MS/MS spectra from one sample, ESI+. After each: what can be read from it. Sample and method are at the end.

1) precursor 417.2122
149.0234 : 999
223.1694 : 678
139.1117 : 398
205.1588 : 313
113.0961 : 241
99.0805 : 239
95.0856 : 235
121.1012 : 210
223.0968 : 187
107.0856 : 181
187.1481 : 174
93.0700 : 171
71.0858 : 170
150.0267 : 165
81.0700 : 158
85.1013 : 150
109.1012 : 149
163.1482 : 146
Best ion formula, uncertain: C20H33O9+. Estimated probability 0.81. Retention 193 s.
Peak formulas, by exact mass: 71.0858 = C5H11+; 81.0700 = C6H9+; 85.1013 = C6H13+; 93.0700 = C7H9+; 95.0856 = C7H11+; 99.0805 = C6H11O+; 107.0856 = C8H11+; 109.1012 = C8H13+; 113.0961 = C7H13O+; 121.1012 = C9H13+; 139.1117 = C9H15O+; 149.0234 = C8H5O3+; 163.1482 = C12H19+; 187.1481 = C14H19+; 205.1588 = C14H21O+; 223.0968 = C12H15O4+; 223.1694 = C14H23O2+

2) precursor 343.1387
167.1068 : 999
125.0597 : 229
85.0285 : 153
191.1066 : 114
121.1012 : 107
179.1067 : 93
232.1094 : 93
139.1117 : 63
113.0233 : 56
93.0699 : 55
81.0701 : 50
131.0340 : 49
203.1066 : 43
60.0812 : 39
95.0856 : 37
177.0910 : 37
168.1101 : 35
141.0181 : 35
Best ion formula, uncertain: C16H23O8+. This ion alone may not settle the call. Estimated probability 0.77. Retention 192 s.
Peak formulas, by exact mass: 81.0701 = C6H9+; 85.0285 = C4H5O2+; 93.0699 = C7H9+; 113.0233 = C5H5O3+; 121.1012 = C9H13+; 125.0597 = C7H9O2+; 131.0340 = C5H7O4+; 139.1117 = C9H15O+; 167.1068 = C10H15O2+; 179.1067 = C11H15O2+; 191.1066 = C12H15O2+; 203.1066 = C13H15O2+

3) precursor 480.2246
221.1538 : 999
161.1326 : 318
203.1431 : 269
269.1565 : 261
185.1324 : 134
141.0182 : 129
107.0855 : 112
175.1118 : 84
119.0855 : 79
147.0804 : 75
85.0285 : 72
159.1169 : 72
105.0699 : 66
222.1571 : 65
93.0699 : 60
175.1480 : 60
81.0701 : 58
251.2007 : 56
Best ion formula, uncertain: C24H34NO9+. This scan alone may not settle the call. Estimated probability 0.72. Retention 207 s.
Peak formulas, by exact mass: 81.0701 = C6H9+; 85.0285 = C4H5O2+; 93.0699 = C7H9+; 105.0699 = C8H9+; 107.0855 = C8H11+; 119.0855 = C9H11+; 141.0182 = C6H5O4+; 147.0804 = C10H11O+; 159.1169 = C12H15+; 161.1326 = C12H17+; 175.1118 = C12H15O+; 175.1480 = C13H19+; 185.1324 = C14H17+; 203.1431 = C14H19O+; 221.1538 = C14H21O2+; 251.2007 = C16H27O2+

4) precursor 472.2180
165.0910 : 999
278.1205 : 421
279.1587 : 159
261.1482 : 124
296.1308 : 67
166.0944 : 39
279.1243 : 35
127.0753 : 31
[M+NH4]+ of C22H30O10; a weak lead is alpha-CEHC glucuronide, Cc1c(C)c2c(c(C)c1OC1OC(C(=O)O)C(O)C(O)C1O)CCC(C)(CCC(=O)O)O2 or something close to it. Class: Organooxygen compounds. Estimated probability 0.67. Retention 198 s.
Ranked candidates for C22H30O10 [M+NH4]+: alpha-CEHC glucuronide, Cc1c(C)c2c(c(C)c1OC1OC(C(=O)O)C(O)C(O)C1O)CCC(C)(CCC(=O)O)O2 0.13; something else 0.87
Peak formulas, by exact mass: 165.0910 = C10H13O2+; 261.1482 = C16H21O3+; 279.1587 = C16H23O4+

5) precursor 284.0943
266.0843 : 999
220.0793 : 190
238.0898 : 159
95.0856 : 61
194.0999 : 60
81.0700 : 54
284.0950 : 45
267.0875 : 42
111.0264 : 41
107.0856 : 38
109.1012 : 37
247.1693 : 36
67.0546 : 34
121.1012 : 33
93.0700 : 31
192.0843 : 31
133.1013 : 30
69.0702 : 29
Likely formula C13H17NO4S ([M+H]+, ion C13H18NO4S+). Estimated probability 0.80. Retention 205 s.
Peak formulas, by exact mass: 81.0700 = C6H9+; 95.0856 = C7H11+; 111.0264 = C6H7S+; 194.0999 = C11H16NS+ (C2H2O4 lost); 220.0793 = C12H14NOS+ (CH2O2 + H2O lost); 238.0898 = C12H16NO2S+ (CH2O2 lost); 266.0843 = C13H16NO3S+ (H2O lost); 284.0950 = precursor

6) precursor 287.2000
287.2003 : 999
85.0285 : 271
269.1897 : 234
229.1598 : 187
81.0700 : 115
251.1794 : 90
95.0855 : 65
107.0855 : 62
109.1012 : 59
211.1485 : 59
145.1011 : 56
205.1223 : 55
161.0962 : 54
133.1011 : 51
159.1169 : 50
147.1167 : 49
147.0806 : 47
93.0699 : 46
Best ion formula, uncertain: C19H27O2+. Estimated probability 0.81. Retention 204 s.
Peak formulas, by exact mass: 81.0700 = C6H9+; 85.0285 = C4H5O2+; 93.0699 = C7H9+; 95.0855 = C7H11+; 107.0855 = C8H11+; 109.1012 = C8H13+; 133.1011 = C10H13+; 145.1011 = C11H13+; 147.0806 = C10H11O+; 147.1167 = C11H15+; 159.1169 = C12H15+; 161.0962 = C11H13O+; 205.1223 = C13H17O2+ (C6H10 lost); 211.1485 = C16H19+ (C3H8O2 lost); 229.1598 = C16H21O+ (C3H6O lost); 251.1794 = C19H23+ (2 H2O lost); 269.1897 = C19H25O+ (H2O lost); 287.2003 = precursor

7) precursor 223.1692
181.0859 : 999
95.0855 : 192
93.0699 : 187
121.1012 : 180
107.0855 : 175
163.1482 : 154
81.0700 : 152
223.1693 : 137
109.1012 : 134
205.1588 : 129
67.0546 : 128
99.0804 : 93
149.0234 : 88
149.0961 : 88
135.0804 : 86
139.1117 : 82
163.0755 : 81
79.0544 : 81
Ion formula C14H23O2+; adduct and structure open. Estimated probability 0.97. Retention 193 s.
Peak formulas, by exact mass: 67.0546 = C5H7+; 79.0544 = C6H7+; 81.0700 = C6H9+; 93.0699 = C7H9+; 95.0855 = C7H11+; 99.0804 = C6H11O+; 107.0855 = C8H11+; 109.1012 = C8H13+; 121.1012 = C9H13+; 135.0804 = C9H11O+ (C5H12O lost); 139.1117 = C9H15O+ (C5H8O lost); 149.0961 = C10H13O+ (C4H10O lost); 163.1482 = C12H19+ (C2H4O2 lost); 205.1588 = C14H21O+ (H2O lost); 223.1693 = precursor

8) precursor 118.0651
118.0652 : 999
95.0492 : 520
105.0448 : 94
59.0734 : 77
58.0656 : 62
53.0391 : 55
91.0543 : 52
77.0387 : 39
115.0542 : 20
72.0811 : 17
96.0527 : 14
Ion formula C8H8N+; adduct and structure open. Retention 195 s.

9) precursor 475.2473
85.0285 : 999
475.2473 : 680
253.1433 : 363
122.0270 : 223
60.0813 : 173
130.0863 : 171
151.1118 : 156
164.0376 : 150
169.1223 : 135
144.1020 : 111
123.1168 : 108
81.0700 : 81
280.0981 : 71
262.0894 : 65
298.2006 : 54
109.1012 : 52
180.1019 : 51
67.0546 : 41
Likely formula C22H38N2O7S ([M+H]+, ion C22H39N2O7S+). Estimated probability 0.79. Retention 195 s.
Ranked candidates for C22H38N2O7S [M+H]+: CCCCCC=CC(CC(=O)OC(CC(=O)[O-])C[N+](C)(C)C)SCC(NC(C)=O)C(=O)O (in silico) 0.15; something else 0.85
Peak formulas, by exact mass: 60.0813 = C3H10N+; 67.0546 = C5H7+; 81.0700 = C6H9+; 85.0285 = C4H5O2+; 109.1012 = C8H13+; 122.0270 = C3H8NO2S+; 123.1168 = C9H15+; 130.0863 = C6H12NO2+; 144.1020 = C7H14NO2+; 151.1118 = C10H15O+; 164.0376 = C5H10NO3S+; 169.1223 = C10H17O2+; 180.1019 = C10H14NO2+; 253.1433 = C14H21O4+; 298.2006 = C16H28NO4+; 475.2473 = precursor

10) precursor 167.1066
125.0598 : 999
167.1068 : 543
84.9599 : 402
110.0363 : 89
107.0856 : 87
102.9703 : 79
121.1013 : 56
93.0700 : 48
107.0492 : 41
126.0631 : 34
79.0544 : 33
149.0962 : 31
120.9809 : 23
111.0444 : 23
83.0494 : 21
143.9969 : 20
Likely formula C10H14O2 ([M+H]+, ion C10H15O2+). Estimated probability 0.86. Retention 192 s.
Peak formulas, by exact mass: 93.0700 = C7H9+ (C3H6O2 lost); 107.0492 = C7H7O+ (C3H8O lost); 107.0856 = C8H11+ (C2H4O2 lost); 121.1013 = C9H13+ (CH2O2 lost); 125.0598 = C7H9O2+ (C3H6 lost); 167.1068 = precursor

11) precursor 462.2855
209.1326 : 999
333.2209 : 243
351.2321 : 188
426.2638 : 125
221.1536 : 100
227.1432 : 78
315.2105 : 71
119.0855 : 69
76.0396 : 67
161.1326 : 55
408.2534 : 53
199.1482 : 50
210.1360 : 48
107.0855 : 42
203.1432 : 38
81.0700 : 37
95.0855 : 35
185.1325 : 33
Likely formula C26H39NO6 ([M+H]+, ion C26H40NO6+). Class: Steroids and steroid derivatives. Estimated probability 0.80. Retention 206 s.
Ranked candidates for C26H39NO6 [M+H]+: CC(CCC(=O)NCC(=O)O)C1CCC2C3C(O)CC4=CC(=O)CCC4(C)C3CC(O)C12C (in silico) 0.10; something else 0.90
Peak formulas, by exact mass: 76.0396 = C2H6NO2+; 107.0855 = C8H11+; 119.0855 = C9H11+; 161.1326 = C12H17+; 199.1482 = C15H19+; 209.1326 = C16H17+; 221.1536 = C14H21O2+; 227.1432 = C16H19O+; 315.2105 = C24H27+; 333.2209 = C24H29O+; 351.2321 = C24H31O2+; 408.2534 = C26H34NO3+ (3 H2O lost); 426.2638 = C26H36NO4+ (2 H2O lost)

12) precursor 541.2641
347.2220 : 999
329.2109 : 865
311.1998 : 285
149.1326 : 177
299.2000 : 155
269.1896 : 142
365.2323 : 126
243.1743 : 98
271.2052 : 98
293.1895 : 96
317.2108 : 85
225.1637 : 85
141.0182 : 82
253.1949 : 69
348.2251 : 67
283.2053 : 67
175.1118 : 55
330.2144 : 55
[M+H]+ of C27H40O11; a weak lead is CC12CCC(OC3OC(C(=O)O)C(O)C(O)C3O)CC1CCC1C2C(=O)CC2(C)C1CCC2(O)C(=O)CO or something close to it. Class: Steroids and steroid derivatives. Estimated probability 0.52. Retention 194 s.
Ranked candidates for C27H40O11 [M+H]+: CC12CCC(OC3OC(C(=O)O)C(O)C(O)C3O)CC1CCC1C2C(=O)CC2(C)C1CCC2(O)C(=O)CO 0.33; CC12CCC(O)CC1CCC1C2C(=O)CC2(C)C1CCC2(O)C(=O)COC1OC(C(=O)O)C(O)C(O)C1O 0.23; something else 0.44
Peak formulas, by exact mass: 141.0182 = C6H5O4+; 149.1326 = C11H17+; 175.1118 = C12H15O+; 225.1637 = C17H21+; 243.1743 = C17H23O+; 253.1949 = C19H25+; 269.1896 = C19H25O+; 271.2052 = C19H27O+; 283.2053 = C20H27O+; 293.1895 = C21H25O+; 299.2000 = C20H27O2+; 311.1998 = C21H27O2+; 317.2108 = C20H29O3+; 329.2109 = C21H29O3+; 347.2220 = C21H31O4+; 365.2323 = C21H33O5+

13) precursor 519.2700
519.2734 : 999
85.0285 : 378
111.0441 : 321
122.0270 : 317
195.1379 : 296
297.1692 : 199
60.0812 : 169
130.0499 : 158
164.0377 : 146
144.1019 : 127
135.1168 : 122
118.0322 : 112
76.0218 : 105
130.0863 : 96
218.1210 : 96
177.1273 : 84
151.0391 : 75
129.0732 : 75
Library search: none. Formula: undetermined. Small ions: 135.1168 C10H15+, 130.0863 C6H12NO2+, 130.0499 C5H8NO3+, 85.0285 C4H5O2+, 60.0812 C3H10N+. Possible markers: 85.0285 (the acylcarnitine marker). Retention 202 s.

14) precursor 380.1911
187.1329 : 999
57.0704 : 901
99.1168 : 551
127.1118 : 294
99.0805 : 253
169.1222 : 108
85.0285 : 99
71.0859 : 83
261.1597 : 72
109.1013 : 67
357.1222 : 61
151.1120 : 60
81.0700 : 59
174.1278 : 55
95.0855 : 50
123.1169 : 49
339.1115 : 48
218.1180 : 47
Best ion formula, uncertain: C16H30NO9+. This scan alone may not settle the call. Estimated probability 0.71. Retention 201 s.
Ranked candidates for C16H26O9 [M+NH4]+: CC(O)CC(=O)OC(C)CC(=O)OC(C)CC(=O)OC(C)CC(=O)O 0.48; something else 0.52
Peak formulas, by exact mass: 57.0704 = C4H9+; 71.0859 = C5H11+; 81.0700 = C6H9+; 85.0285 = C4H5O2+; 95.0855 = C7H11+; 99.0805 = C6H11O+; 99.1168 = C7H15+; 109.1013 = C8H13+; 123.1169 = C9H15+; 127.1118 = C8H15O+; 151.1120 = C10H15O+; 169.1222 = C10H17O2+; 174.1278 = C12H16N+; 187.1329 = C10H19O3+; 218.1180 = C13H16NO2+

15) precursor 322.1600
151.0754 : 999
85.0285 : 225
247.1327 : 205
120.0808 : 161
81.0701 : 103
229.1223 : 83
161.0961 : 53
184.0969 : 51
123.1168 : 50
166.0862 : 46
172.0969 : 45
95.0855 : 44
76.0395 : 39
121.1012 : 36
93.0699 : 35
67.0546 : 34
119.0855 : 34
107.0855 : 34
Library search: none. Formula candidates: C14H29NO3PS+ (97% of fragment height); C12H24N3O7+ (84% of fragment height). Small ions: 123.1168 C9H15+, 120.0808 C8H10N+, 85.0285 C4H5O2+, 81.0701 C6H9+. Possible markers: 120.0808 (phenylalanine immonium). Retention 191 s.

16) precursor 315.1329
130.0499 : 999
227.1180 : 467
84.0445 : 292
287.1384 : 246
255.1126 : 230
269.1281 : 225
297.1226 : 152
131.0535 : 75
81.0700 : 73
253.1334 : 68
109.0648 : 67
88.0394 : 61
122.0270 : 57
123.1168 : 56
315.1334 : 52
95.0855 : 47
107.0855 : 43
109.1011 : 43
Likely formula C17H18N2O4 ([M+H]+, ion C17H19N2O4+). Estimated probability 0.84. Retention 198 s.
Ranked candidates for C17H18N2O4 [M+H]+: CC(=O)NC(CCC(=O)Nc1ccc2ccccc2c1)C(=O)O (in silico) 0.10; CC(=O)NC(CNc1ccc2cc(C(C)=O)ccc2c1)C(=O)O (in silico) 0.05; CC(=O)NC(CNc1ccc2ccc(C(C)=O)cc2c1)C(=O)O (in silico) 0.03; something else 0.82
Peak formulas, by exact mass: 81.0700 = C6H9+; 84.0445 = C4H6NO+; 88.0394 = C3H6NO2+; 95.0855 = C7H11+; 107.0855 = C8H11+; 109.0648 = C7H9O+; 109.1011 = C8H13+; 123.1168 = C9H15+; 130.0499 = C5H8NO3+; 227.1180 = C14H15N2O+ (C3H4O3 lost); 253.1334 = C16H17N2O+ (CH2O3 lost); 255.1126 = C15H15N2O2+ (C2H4O2 lost); 269.1281 = C16H17N2O2+ (CH2O2 lost); 287.1384 = C16H19N2O3+ (CO lost); 297.1226 = C17H17N2O3+ (H2O lost); 315.1334 = precursor

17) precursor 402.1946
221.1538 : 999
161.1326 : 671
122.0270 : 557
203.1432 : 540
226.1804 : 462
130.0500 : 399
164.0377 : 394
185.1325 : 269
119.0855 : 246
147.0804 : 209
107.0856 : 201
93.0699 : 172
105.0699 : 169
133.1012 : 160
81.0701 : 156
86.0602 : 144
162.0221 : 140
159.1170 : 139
Best ion formula, uncertain: C19H32NO6S+. Estimated probability 0.83. Retention 194 s.
Peak formulas, by exact mass: 81.0701 = C6H9+; 86.0602 = C4H8NO+; 93.0699 = C7H9+; 105.0699 = C8H9+; 107.0856 = C8H11+; 119.0855 = C9H11+; 122.0270 = C3H8NO2S+; 130.0500 = C5H8NO3+; 133.1012 = C10H13+; 147.0804 = C10H11O+; 159.1170 = C12H15+; 161.1326 = C12H17+; 162.0221 = C5H8NO3S+; 164.0377 = C5H10NO3S+; 185.1325 = C14H17+; 203.1432 = C14H19O+; 221.1538 = C14H21O2+; 226.1804 = C13H24NO2+

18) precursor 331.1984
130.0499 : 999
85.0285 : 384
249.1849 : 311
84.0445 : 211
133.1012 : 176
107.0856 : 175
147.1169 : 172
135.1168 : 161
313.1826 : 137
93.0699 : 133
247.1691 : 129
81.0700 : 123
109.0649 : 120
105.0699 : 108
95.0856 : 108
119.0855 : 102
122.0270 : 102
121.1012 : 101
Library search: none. Formula: undetermined. Small ions: 147.1169 C11H15+, 135.1168 C10H15+, 133.1012 C10H13+, 130.0499 C5H8NO3+, 121.1012 C9H13+, 119.0855 C9H11+, 109.0649 C7H9O+, 107.0856 C8H11+, 105.0699 C8H9+, 95.0856 C7H11+, 93.0699 C7H9+, 85.0285 C4H5O2+, 84.0445 C4H6NO+, 81.0700 C6H9+. Possible markers: 84.0445 (glutamate or glutamine fragment). Retention 200 s.

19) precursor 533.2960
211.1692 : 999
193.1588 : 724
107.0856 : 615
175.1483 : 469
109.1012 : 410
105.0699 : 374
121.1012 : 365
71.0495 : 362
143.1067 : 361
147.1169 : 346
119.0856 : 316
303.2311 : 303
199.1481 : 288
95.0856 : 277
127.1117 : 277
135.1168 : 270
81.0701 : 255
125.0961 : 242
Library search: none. Formula candidates: C26H45O11+ (100% of fragment height). The first would be C26H44O11 as [M+H]+. Assuming C26H45O11+: fragment formulas: 303.2311 C20H31O2+, 211.1692 C13H23O2+, 199.1481 C15H19+, 193.1588 C13H21O+, 175.1483 C13H19+, 147.1169 C11H15+, 143.1067 C8H15O2+, 135.1168 C10H15+, 127.1117 C8H15O+, 125.0961 C8H13O+, 121.1012 C9H13+, 119.0856 C9H11+, 109.1012 C8H13+, 107.0856 C8H11+, 105.0699 C8H9+, 95.0856 C7H11+, 81.0701 C6H9+, 71.0495 C4H7O+. Retention 194 s.

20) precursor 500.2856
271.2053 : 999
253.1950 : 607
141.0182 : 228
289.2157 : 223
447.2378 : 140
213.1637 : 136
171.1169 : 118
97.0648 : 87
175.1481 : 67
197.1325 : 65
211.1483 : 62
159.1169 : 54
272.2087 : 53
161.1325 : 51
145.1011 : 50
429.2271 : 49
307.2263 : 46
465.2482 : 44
[M+NH4]+ of C25H38O9; a weak lead is 11-beta-hydroxyandrosterone-3-glucuronide, CC12CC(O)C3C(CCC4CC(OC5OC(C(=O)O)C(O)C(O)C5O)CCC43C)C1CCC2=O or something close to it. Class: Steroids and steroid derivatives. Estimated probability 0.51. Retention 195 s.
Ranked candidates for C25H38O9 [M+NH4]+: 11-beta-hydroxyandrosterone-3-glucuronide, CC12CC(O)C3C(CCC4CC(OC5OC(C(=O)O)C(O)C(O)C5O)CCC43C)C1CCC2=O 0.41; CC12CCC3C(CCC4CC(OC5OC(C(=O)O)C(O)C(O)C5O)CC(O)C43C)C1CCC2=O 0.07; something else 0.52
Peak formulas, by exact mass: 97.0648 = C6H9O+; 141.0182 = C6H5O4+; 145.1011 = C11H13+; 159.1169 = C12H15+; 161.1325 = C12H17+; 171.1169 = C13H15+; 175.1481 = C13H19+; 197.1325 = C15H17+; 211.1483 = C16H19+; 213.1637 = C16H21+; 253.1950 = C19H25+; 271.2053 = C19H27O+; 289.2157 = C19H29O2+; 307.2263 = C19H31O3+; 429.2271 = C25H33O6+ (H9NO3 lost); 447.2378 = C25H35O7+ (2 H2O + NH3 lost); 465.2482 = C25H37O8+ (H2O + NH3 lost)

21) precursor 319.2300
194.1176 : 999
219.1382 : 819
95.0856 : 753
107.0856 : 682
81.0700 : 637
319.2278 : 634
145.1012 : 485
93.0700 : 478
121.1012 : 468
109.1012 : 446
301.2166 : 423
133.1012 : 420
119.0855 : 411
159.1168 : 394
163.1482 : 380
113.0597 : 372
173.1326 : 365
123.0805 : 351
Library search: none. Formula: undetermined. Small ions: 119.0855 C9H11+, 109.1012 C8H13+, 107.0856 C8H11+, 95.0856 C7H11+, 93.0700 C7H9+, 81.0700 C6H9+. Retention 191 s.

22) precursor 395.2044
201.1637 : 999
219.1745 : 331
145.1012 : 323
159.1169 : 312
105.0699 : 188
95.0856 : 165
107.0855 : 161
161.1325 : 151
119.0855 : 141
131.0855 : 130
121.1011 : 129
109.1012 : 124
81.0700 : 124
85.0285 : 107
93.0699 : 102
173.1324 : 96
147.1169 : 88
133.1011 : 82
Best ion formula, uncertain: C21H31O7+. Estimated probability 0.81. Retention 203 s.
Peak formulas, by exact mass: 81.0700 = C6H9+; 85.0285 = C4H5O2+; 93.0699 = C7H9+; 95.0856 = C7H11+; 105.0699 = C8H9+; 107.0855 = C8H11+; 109.1012 = C8H13+; 119.0855 = C9H11+; 121.1011 = C9H13+; 131.0855 = C10H11+; 133.1011 = C10H13+; 145.1012 = C11H13+; 147.1169 = C11H15+; 159.1169 = C12H15+; 161.1325 = C12H17+; 173.1324 = C13H17+; 201.1637 = C15H21+; 219.1745 = C15H23O+

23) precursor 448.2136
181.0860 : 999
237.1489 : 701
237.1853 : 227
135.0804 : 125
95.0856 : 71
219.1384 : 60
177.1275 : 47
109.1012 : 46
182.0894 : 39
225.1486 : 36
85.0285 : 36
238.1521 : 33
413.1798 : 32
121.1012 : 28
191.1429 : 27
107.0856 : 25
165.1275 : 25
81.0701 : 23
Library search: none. Formula candidates: C24H34NO5S+ (93% of fragment height). Small ions: 95.0856 C7H11+. Retention 205 s.

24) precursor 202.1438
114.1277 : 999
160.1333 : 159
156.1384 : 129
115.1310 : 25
[M+H]+ of C10H19NO3, probably N-Acetylaminooctanoic acid, CCCCCCC(NC(C)=O)C(=O)O. Class: Carboxylic acids and derivatives. Estimated probability 0.73. Retention 197 s.
Ranked candidates for C10H19NO3 [M+H]+: N-Acetylaminooctanoic acid, CCCCCCC(NC(C)=O)C(=O)O 0.73; something else 0.27
Peak formulas, by exact mass: 114.1277 = C7H16N+ (C3H4O3 lost); 156.1384 = C9H18NO+ (CH2O2 lost); 160.1333 = C8H18NO2+ (C2H2O lost)

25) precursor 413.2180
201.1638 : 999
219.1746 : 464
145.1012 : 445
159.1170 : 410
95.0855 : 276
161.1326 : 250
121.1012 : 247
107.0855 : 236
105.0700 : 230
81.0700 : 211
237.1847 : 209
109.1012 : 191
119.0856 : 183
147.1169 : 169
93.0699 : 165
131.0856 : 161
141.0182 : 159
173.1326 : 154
Likely formula C21H32O8 ([M+H]+, ion C21H33O8+). Estimated probability 0.75. Retention 203 s.
Peak formulas, by exact mass: 81.0700 = C6H9+; 93.0699 = C7H9+; 95.0855 = C7H11+; 105.0700 = C8H9+; 107.0855 = C8H11+; 109.1012 = C8H13+; 119.0856 = C9H11+; 121.1012 = C9H13+; 131.0856 = C10H11+; 141.0182 = C6H5O4+; 145.1012 = C11H13+; 147.1169 = C11H15+; 159.1170 = C12H15+; 161.1326 = C12H17+; 173.1326 = C13H17+; 201.1638 = C15H21+; 219.1746 = C15H23O+; 237.1847 = C15H25O2+

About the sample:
Sample origin: Homo sapiens
Acquired on: Q Exactive
Study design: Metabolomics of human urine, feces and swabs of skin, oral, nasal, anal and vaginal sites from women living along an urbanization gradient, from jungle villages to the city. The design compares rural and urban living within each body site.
Extract: methanol
Method: C18 positive ESI, Q Exactive
Clinical group: healthy
Material: urine
Project: Amerindians UrbanizationGradient
Tags: feces, urine, skin, urban
